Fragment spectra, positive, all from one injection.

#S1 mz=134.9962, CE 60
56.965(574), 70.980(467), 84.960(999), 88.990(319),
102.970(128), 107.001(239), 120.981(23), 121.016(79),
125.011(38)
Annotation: Reads as calcium adduct ion (CaC2H7O4+). Confidence 0.78. Retention time: 10.1 min.

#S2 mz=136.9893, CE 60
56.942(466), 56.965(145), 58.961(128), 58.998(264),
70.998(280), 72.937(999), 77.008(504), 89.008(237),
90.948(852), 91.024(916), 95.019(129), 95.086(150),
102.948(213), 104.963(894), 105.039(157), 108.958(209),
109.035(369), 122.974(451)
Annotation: Losses from the precursor: C2H4 to 108.958, CH4O to 104.963, C2H6O to 90.948. Retention time: 10.1 min.

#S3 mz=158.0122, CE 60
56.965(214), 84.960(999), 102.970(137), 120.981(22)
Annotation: Reads as inorganic or metal-containing ion. Confidence 0.80. Retention time: 10.1 min.

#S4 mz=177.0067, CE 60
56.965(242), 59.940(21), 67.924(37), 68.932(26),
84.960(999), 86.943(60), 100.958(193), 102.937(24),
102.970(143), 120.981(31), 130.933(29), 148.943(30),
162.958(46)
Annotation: Reads as inorganic or metal-containing ion. Confidence 0.80. Retention time: 10.1 min.

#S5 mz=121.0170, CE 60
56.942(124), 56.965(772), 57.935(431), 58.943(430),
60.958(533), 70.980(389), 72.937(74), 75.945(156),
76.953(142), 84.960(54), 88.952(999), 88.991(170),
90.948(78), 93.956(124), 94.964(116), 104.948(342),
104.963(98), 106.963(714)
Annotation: Reads as inorganic or metal-containing ion. Confidence 0.80. The spectrum may be mixed. Retention time: 10.1 min.

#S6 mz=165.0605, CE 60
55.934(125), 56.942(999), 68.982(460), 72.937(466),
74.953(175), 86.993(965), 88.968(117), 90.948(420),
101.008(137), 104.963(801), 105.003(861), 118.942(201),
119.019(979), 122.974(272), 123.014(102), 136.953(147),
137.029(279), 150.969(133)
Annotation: Reads as magnesium adduct ion (MgC4H13O5+). A better scan would help confirm this. Confidence 0.81. The spectrum may be mixed. Retention time: 10.1 min.

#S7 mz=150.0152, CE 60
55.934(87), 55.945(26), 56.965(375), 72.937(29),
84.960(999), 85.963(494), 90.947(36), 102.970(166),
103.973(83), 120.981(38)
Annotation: Reads as inorganic or metal-containing ion. Confidence 0.80. Retention time: 10.1 min.

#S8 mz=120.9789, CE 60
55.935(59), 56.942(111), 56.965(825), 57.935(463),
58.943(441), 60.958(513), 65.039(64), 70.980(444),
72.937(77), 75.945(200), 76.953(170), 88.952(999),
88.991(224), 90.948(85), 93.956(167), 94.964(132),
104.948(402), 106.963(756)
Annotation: Reads as inorganic or metal-containing ion. Confidence 0.80. The spectrum may be mixed. Retention time: 10.1 min.

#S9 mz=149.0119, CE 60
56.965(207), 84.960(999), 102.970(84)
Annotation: Reads as calcium adduct ion (CaC3H9O4+). Confidence 0.96. Retention time: 10.1 min.

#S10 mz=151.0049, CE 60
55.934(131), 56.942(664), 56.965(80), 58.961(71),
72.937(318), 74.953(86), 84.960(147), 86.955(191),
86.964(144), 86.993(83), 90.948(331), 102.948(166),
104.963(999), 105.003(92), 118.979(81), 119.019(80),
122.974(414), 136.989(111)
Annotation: Reads as inorganic or metal-containing ion. Confidence 0.80. Retention time: 10.1 min.

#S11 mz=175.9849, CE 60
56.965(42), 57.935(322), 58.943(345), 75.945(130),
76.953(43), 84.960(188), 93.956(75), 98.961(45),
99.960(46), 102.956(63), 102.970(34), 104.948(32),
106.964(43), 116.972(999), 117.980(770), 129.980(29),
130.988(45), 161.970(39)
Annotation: Reads as inorganic or metal-containing ion. Confidence 0.80. Retention time: 10.1 min.

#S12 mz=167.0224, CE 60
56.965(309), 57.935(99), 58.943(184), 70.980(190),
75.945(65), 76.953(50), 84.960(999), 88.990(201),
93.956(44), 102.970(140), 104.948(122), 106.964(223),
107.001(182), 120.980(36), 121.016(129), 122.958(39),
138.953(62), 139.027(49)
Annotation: Reads as inorganic or metal-containing ion. Confidence 0.80. The spectrum may be mixed. Retention time: 10.1 min.

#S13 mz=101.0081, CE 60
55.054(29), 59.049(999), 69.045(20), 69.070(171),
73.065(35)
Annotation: Unassigned. The spectrum may be mixed. Retention time: 10.1 min.

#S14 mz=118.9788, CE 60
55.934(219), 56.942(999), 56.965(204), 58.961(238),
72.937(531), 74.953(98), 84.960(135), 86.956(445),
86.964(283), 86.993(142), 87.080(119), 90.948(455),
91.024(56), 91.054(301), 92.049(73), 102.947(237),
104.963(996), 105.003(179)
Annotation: Losses from the precursor: C2H4 to 90.948, C2H6O to 72.937. Retention time: 10.1 min.

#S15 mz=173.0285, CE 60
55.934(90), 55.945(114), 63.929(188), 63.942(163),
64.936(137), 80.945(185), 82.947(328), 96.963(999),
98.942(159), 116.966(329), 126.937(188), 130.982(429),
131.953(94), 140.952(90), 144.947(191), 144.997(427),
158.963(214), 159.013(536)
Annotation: Reads as inorganic or metal-containing ion. Confidence 0.80. The spectrum may be mixed. Retention time: 10.2 min.

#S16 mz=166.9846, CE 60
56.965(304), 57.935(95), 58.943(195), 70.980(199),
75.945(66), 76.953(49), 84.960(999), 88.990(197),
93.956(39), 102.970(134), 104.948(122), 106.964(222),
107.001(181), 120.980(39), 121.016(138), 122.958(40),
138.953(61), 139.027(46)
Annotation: Reads as inorganic or metal-containing ion. Confidence 0.80. The spectrum may be mixed. Retention time: 10.2 min.

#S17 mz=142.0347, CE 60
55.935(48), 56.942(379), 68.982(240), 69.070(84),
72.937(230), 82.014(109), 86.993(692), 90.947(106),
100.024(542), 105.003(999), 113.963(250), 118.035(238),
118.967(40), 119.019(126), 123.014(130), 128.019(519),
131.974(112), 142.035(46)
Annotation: Losses from the precursor: C2H2O to 100.024. The spectrum may be mixed. Retention time: 10.2 min.

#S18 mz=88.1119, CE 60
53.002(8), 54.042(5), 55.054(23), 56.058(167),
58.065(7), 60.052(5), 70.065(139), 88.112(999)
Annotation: Ion formula probably C5H14N+. Retention time: 10.2 min.

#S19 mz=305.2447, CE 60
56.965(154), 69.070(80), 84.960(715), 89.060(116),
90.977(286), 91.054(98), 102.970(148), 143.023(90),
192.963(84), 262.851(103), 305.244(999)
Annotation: Composition C18H34NaO2+; not identified further. This ion alone may not settle the call. Retention time: 10.2 min.

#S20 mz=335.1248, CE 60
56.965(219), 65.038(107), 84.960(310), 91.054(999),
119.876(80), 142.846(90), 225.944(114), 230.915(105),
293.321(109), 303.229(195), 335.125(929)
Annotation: Likely Benzyl butyl phthalate, CCCCOC(=O)c1ccccc1C(=O)OCc1ccccc1 or a close isomer (C19H20O4, [M+Na]+). Confidence 0.83. Retention time: 10.2 min.
Peaks: 335.125 precursor | 91.054 C7H7+ | 65.038 C5H5+
Possible structures for C19H20O4 [M+Na]+ (probability): Benzyl butyl phthalate, CCCCOC(=O)c1ccccc1C(=O)OCc1ccccc1 83% | something else 17%

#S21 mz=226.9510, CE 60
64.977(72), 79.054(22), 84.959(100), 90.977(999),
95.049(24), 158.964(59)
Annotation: Reads as salt cluster ion (C3H3O6Na4+). Confidence 0.97. Retention time: 10.2 min.

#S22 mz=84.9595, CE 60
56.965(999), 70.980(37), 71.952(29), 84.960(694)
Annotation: Reads as inorganic or metal-containing ion. Confidence 0.80. Retention time: 10.2 min.

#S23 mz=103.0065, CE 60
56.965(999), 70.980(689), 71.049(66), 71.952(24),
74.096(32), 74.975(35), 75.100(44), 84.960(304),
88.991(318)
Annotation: Reads as calcium adduct ion (CaC2H7O2+). Confidence 0.87. Retention time: 10.2 min.

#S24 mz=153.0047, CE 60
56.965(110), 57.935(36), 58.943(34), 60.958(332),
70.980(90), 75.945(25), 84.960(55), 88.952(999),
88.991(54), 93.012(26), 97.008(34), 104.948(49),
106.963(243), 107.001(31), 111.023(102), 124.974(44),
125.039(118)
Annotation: Reads as inorganic or metal-containing ion. Confidence 0.80. Retention time: 10.2 min.

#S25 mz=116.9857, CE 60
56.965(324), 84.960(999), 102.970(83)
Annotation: Reads as inorganic or metal-containing ion. Confidence 0.80. Retention time: 10.2 min.

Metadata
MS platform: Thermo Q Exactive Orbitrap
Run type: standard
Method: positive mode
Material: cytokinins mix
Run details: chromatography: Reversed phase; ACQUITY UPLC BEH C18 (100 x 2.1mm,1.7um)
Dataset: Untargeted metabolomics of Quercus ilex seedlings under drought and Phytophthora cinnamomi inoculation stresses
